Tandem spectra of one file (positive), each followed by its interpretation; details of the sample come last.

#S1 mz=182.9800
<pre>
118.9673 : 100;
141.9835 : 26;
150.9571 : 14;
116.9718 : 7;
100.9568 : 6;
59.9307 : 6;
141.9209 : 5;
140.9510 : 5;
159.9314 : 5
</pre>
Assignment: Reads as inorganic or metal-containing ion. (p = 0.80). Observed at 8.2 min.

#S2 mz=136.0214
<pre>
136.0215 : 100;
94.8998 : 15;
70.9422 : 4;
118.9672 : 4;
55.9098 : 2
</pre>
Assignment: Reads as inorganic or metal-containing ion. (p = 0.80). Observed at 8.2 min.

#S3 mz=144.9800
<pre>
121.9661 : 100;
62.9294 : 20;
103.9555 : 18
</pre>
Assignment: Reads as inorganic or metal-containing ion. A better scan would help confirm this. (p = 0.78). Observed at 8.1 min.

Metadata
Sample origin: Rattus
Mass spectrometer: Q Exactive
Preparation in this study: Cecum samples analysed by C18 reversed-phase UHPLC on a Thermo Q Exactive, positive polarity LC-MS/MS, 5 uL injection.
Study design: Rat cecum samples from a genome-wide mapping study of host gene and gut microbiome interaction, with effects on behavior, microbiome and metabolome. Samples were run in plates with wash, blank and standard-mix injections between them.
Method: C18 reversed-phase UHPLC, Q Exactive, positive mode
Material: cecum
Project: SEED - Rat Cecum
